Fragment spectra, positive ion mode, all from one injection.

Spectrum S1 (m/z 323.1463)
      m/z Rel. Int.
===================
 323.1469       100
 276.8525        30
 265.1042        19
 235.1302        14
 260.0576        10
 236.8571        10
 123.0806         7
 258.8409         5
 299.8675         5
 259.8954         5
Ion C15H24NaO6+, likely [M+Na]+ of C15H24O6; structure open. RT = 881 s

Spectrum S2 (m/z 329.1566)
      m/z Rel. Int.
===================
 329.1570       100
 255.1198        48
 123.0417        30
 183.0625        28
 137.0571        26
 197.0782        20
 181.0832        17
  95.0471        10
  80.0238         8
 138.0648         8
Ion C14H26NaO7+, likely [M+Na]+ of C14H26O7; structure open. (p = 0.81). RT = 877 s.
Peak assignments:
- 95.0471: C4H8NaO+
- 123.0417: C5H8NaO2+
- 137.0571: C6H10NaO2+
- 181.0832: C8H14NaO3+
- 183.0625: C7H12NaO4+
- 197.0782: C8H14NaO4+
- 255.1198: C11H20NaO5+
- 329.1570: C14H26NaO7+ precursor

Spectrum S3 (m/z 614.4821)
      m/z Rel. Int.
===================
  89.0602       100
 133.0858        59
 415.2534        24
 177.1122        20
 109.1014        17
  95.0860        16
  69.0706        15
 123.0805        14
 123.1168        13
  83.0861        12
Best ion formula, uncertain: C31H68NO10+. (p = 0.57). RT = 869 s.
Structure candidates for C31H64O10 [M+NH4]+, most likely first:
- CCCCCCCCCCCCCOCCOCCOCCOCCOCCOCCOCCOCCOCCO: 0.17
- something else: 0.83
Peak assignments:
- 69.0706: C5H9+
- 83.0861: C6H11+
- 89.0602: C4H9O2+
- 95.0860: C7H11+
- 109.1014: C8H13+
- 123.1168: C9H15+
- 177.1122: C8H17O4+
- 415.2534: C18H39O10+

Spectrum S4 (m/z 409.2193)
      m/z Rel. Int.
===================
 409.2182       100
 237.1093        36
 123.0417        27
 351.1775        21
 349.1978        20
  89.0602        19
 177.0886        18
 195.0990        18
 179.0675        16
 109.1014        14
Mass differences fit C2H4O2 to 349.1978. Low-mass fragments fit 109.1014 C8H13+, 89.0602 C4H9O2+. Commonly read as 89.0602 (polyethylene glycol unit), though other structures fit. RT = 877 s

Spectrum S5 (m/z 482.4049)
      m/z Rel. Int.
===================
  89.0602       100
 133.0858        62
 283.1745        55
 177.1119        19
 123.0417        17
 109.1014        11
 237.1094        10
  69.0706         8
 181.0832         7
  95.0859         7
Ion C25H56NO7+, likely [M+NH4]+ of C25H52O7; structure open. (p = 0.82). RT = 876 s.
Structure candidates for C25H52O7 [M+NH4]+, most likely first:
- CCCCCCCCCCCCCOCCOCCOCCOCCOCCOCCO: 0.13
- CCCCCCCCCCCC(C)OCCOCCOCCOCCOCCOCCO (in silico): 0.07
- something else: 0.80
Peak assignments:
- 69.0706: C5H9+
- 95.0859: C7H11+
- 109.1014: C8H13+
- 283.1745: C12H27O7+

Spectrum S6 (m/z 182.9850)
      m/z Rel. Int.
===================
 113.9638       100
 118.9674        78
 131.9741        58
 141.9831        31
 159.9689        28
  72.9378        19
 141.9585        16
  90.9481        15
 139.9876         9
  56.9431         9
Reads as inorganic or metal-containing ion. (p = 0.80). RT = 880 s

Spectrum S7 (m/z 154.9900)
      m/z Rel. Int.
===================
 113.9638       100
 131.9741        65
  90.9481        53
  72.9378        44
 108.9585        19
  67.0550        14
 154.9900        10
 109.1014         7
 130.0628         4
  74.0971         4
Reads as inorganic or metal-containing ion. (p = 0.80). RT = 880 s

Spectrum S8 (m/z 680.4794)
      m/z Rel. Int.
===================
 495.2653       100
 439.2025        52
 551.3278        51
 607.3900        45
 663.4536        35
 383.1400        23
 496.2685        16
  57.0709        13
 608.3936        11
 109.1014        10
[M+NH4]+ of C42H63O4P, probably Tris(2,4-di-tert-butylphenyl)phosphate, CC(C)(C)c1ccc(OP(=O)(Oc2ccc(C(C)(C)C)cc2C(C)(C)C)Oc2ccc(C(C)(C)C)cc2C(C)(C)C)c(C(C)(C)C)c1. Likely class: Organic phosphoric acids and derivatives. (p = 0.83). RT = 874 s.
Structure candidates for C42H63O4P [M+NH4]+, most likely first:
- Tris(2,4-di-tert-butylphenyl)phosphate, CC(C)(C)c1ccc(OP(=O)(Oc2ccc(C(C)(C)C)cc2C(C)(C)C)Oc2ccc(C(C)(C)C)cc2C(C)(C)C)c(C(C)(C)C)c1: 0.83
- something else: 0.17
Peak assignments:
- 57.0709: C4H9+ (piece *C(C)(C)C)
- 109.1014: C8H13+
- 383.1400: C22H24O4P+
- 439.2025: C26H32O4P+
- 495.2653: C30H40O4P+
- 551.3278: C34H48O4P+
- 607.3900: C38H56O4P+
- 663.4536: C42H64O4P+

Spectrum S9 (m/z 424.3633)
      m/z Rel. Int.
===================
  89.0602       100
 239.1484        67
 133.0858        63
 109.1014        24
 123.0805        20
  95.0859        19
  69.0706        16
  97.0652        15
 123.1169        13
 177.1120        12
[M+NH4]+ of C22H46O6; probably Laureth-5, CCCCCCCCCCCCOCCOCCOCCOCCOCCO or a near isomer. Likely class: Organooxygen compounds. (p = 0.72). RT = 873 s.
Structure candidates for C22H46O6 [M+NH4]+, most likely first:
- Laureth-5, CCCCCCCCCCCCOCCOCCOCCOCCOCCO: 0.18
- CCCCCCCCCCC(C)OCCOCCOCCOCCOCCO: 0.08
- CCCCCCCCCC(CC)OCCOCCOCCOCCOCCO: 0.05
- something else: 0.69
Peak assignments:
- 69.0706: C5H9+
- 95.0859: C7H11+
- 97.0652: C6H9O+
- 109.1014: C8H13+
- 123.1169: C9H15+
- 239.1484: C10H23O6+

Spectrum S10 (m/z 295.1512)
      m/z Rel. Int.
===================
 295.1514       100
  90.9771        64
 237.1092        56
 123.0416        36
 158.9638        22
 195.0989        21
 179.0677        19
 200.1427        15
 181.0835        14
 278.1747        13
Best ion formula, uncertain: C14H24NaO5+. RT = 878 s

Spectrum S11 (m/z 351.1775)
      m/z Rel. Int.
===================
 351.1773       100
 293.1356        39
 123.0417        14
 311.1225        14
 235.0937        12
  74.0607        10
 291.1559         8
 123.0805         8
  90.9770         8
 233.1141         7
Ion C17H28NaO6+, likely [M+Na]+ of C17H28O6; structure open. (p = 0.84). RT = 879 s.
Peak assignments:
- 123.0417: C5H8NaO2+
- 235.0937: C11H16NaO4+
- 293.1356: C14H22NaO5+
- 351.1773: C17H28NaO6+ precursor

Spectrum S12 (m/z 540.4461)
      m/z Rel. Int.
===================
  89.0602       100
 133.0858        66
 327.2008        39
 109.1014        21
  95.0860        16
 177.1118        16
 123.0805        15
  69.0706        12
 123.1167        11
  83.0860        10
Low-mass fragments fit 123.1167 C9H15+, 109.1014 C8H13+, 95.0860 C7H11+, 89.0602 C4H9O2+, 83.0860 C6H11+, 69.0706 C5H9+. Commonly read as 89.0602 (polyethylene glycol unit), though other structures fit. RT = 869 s

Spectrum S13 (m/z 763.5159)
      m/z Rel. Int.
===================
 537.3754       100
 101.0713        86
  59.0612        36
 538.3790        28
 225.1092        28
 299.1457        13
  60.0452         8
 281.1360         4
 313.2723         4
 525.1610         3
Low-mass fragments fit 101.0713 C4H9N2O+, 60.0452 C2H6NO+, 59.0612 C2H7N2+. RT = 878 s

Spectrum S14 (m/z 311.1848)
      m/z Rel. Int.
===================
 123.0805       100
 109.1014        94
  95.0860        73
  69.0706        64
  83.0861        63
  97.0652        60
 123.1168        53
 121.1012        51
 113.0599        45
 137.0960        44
Best ion formula, uncertain: C17H27O5+. Another ion of the same compound would help confirm this. (p = 0.67). RT = 870 s.
Peak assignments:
- 69.0706: C5H9+
- 83.0861: C6H11+
- 95.0860: C7H11+
- 97.0652: C6H9O+
- 109.1014: C8H13+
- 113.0599: C6H9O2+
- 123.1168: C9H15+
- 137.0960: C9H13O+

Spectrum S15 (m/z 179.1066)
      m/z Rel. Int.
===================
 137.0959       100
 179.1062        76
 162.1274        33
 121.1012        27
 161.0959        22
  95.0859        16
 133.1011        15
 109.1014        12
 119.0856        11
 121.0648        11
Ion C11H15O2+, likely [M+H]+ of C11H14O2; structure open. Likely class: Organooxygen compounds. (p = 0.81). RT = 872 s.
Structure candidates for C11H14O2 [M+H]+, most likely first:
- 3-acetyl-2,4,4-trimethylcyclohexa-2,5-dien-1-one, CC(=O)C1=C(C)C(=O)C=CC1(C)C: 0.16
- 2,6-dimethyl-6-(2-oxopropyl)cyclohexa-2,4-dien-1-one, CC(=O)CC1(C)C=CC=C(C)C1=O: 0.10
- 5-acetyl-4,6,6-trimethylcyclohexa-2,4-dien-1-one, CC(=O)C1=C(C)C=CC(=O)C1(C)C: 0.07
- something else: 0.67
Peak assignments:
- 95.0859: C7H11+
- 109.1014: C8H13+
- 119.0856: C9H11+
- 121.0648: C8H9O+
- 137.0959: C9H13O+
- 161.0959: C11H13O+
- 179.1062: C11H15O2+ precursor

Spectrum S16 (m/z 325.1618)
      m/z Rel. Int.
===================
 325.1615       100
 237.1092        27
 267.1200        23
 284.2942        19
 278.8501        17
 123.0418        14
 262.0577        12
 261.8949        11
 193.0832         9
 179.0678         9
Ion C15H26NaO6+, likely [M+Na]+ of C15H26O6; structure open. (p = 0.86). RT = 880 s.
Peak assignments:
- 123.0418: C5H8NaO2+
- 179.0678: C8H12NaO3+
- 193.0832: C9H14NaO3+
- 237.1092: C11H18NaO4+
- 267.1200: C12H20NaO5+
- 325.1615: C15H26NaO6+ precursor

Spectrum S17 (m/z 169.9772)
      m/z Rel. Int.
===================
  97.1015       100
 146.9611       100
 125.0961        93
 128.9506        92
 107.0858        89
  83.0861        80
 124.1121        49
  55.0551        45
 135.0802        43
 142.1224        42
Reads as inorganic or metal-containing ion. A better scan would help confirm this. (p = 0.76). RT = 881 s

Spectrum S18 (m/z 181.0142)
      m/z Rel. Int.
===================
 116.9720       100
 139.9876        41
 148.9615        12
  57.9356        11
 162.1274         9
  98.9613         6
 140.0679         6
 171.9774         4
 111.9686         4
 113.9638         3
Reads as inorganic or metal-containing ion. (p = 0.80). RT = 881 s

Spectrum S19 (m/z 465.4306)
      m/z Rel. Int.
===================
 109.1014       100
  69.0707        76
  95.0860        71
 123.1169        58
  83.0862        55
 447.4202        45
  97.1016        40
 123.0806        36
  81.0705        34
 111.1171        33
Best ion formula, uncertain: C30H57O3+. (p = 0.88). RT = 872 s.
Peak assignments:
- 69.0707: C5H9+
- 81.0705: C6H9+
- 83.0862: C6H11+
- 95.0860: C7H11+
- 97.1016: C7H13+
- 109.1014: C8H13+
- 111.1171: C8H15+
- 123.1169: C9H15+
- 447.4202: C30H55O2+

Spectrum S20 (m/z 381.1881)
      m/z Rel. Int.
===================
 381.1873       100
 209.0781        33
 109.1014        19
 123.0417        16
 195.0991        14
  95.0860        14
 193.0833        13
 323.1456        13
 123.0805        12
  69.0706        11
Ion C18H30NaO7+, likely [M+Na]+ of C18H30O7; structure open. (p = 0.88). RT = 876 s.
Peak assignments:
- 69.0706: C5H9+
- 95.0860: C7H11+
- 109.1014: C8H13+
- 123.0417: C5H8NaO2+
- 193.0833: C9H14NaO3+
- 195.0991: C9H16NaO3+
- 209.0781: C9H14NaO4+
- 381.1873: C18H30NaO7+ precursor

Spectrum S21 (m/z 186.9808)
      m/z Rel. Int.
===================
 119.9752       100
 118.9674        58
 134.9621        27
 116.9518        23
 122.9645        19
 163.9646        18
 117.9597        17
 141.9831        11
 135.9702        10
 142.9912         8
Reads as inorganic or metal-containing ion. (p = 0.80). RT = 880 s

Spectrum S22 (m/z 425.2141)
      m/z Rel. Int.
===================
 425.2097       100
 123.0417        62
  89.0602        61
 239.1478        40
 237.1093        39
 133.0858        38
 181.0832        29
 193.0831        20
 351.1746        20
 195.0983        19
Low-mass fragments fit 89.0602 C4H9O2+. Commonly read as 89.0602 (polyethylene glycol unit), though other structures fit. RT = 876 s

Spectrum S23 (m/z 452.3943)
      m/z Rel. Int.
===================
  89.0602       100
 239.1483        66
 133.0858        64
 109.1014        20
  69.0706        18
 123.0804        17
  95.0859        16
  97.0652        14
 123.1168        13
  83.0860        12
Best ion formula, uncertain: C24H54NO6+. A better scan would help confirm this. (p = 0.70). RT = 874 s.
Structure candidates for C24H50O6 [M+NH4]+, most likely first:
- CCCCCCCCCCCCCCOCCOCCOCCOCCOCCO: 0.24
- CCCCCCCOCCOCCOCCOCCOCCOCCCCCCC: 0.04
- something else: 0.72
Peak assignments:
- 69.0706: C5H9+
- 83.0860: C6H11+
- 95.0859: C7H11+
- 97.0652: C6H9O+
- 109.1014: C8H13+
- 123.1168: C9H15+

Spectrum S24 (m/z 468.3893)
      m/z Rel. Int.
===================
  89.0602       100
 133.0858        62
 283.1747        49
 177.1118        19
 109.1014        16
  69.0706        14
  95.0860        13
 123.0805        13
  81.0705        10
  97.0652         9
Ion C24H54NO7+, likely [M+NH4]+ of C24H50O7; structure open. Likely class: Organooxygen compounds. (p = 0.77). RT = 874 s.
Structure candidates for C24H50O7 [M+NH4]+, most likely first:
- Hexaethylene glycol monododecyl ether, CCCCCCCCCCCCOCCOCCOCCOCCOCCOCCO: 0.38
- CCCCCCCCCCC(C)OCCOCCOCCOCCOCCOCCO (in silico): 0.05
- something else: 0.57
Peak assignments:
- 69.0706: C5H9+
- 81.0705: C6H9+
- 95.0860: C7H11+
- 97.0652: C6H9O+
- 109.1014: C8H13+
- 283.1747: C12H27O7+

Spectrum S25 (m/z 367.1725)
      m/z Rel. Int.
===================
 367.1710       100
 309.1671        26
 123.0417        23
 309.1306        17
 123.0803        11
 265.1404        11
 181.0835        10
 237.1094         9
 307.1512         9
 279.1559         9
Mass differences fit C2H4O2 to 307.1512. RT = 881 s

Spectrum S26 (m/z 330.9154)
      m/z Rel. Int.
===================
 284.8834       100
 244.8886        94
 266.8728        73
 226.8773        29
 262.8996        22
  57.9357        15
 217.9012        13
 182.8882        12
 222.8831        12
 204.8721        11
Reads as inorganic or metal-containing ion. (p = 0.80). RT = 882 s

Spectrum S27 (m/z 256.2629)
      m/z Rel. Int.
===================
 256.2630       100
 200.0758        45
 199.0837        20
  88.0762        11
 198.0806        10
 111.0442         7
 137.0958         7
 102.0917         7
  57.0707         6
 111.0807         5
Best ion formula, uncertain: C16H34NO+. A better scan would help confirm this. RT = 871 s

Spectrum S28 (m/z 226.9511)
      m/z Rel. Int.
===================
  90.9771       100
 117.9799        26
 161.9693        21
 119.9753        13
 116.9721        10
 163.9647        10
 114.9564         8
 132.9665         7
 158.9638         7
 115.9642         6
Reads as inorganic or metal-containing ion. (p = 0.80). RT = 879 s

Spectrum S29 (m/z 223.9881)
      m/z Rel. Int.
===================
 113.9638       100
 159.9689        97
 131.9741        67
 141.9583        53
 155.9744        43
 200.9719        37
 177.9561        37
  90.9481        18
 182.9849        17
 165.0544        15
Reads as inorganic or metal-containing ion. (p = 0.80). RT = 881 s

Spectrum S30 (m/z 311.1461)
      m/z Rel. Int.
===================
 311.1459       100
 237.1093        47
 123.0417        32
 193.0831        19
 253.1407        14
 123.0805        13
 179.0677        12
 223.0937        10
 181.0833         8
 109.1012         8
Ion C14H24NaO6+, likely [M+Na]+ of C14H24O6; structure open. (p = 0.83). RT = 877 s.
Peak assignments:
- 109.1012: C8H13+
- 123.0417: C5H8NaO2+
- 179.0677: C8H12NaO3+
- 181.0833: C8H14NaO3+
- 193.0831: C9H14NaO3+
- 223.0937: C10H16NaO4+
- 237.1093: C11H18NaO4+
- 253.1407: C12H22NaO4+
- 311.1459: C14H24NaO6+ precursor

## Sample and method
Listed for the study as a whole: Synechococcus, environmental samples
MS platform: Q Exactive
Material: marine DOM
Method: Pos mode, MS2
Project: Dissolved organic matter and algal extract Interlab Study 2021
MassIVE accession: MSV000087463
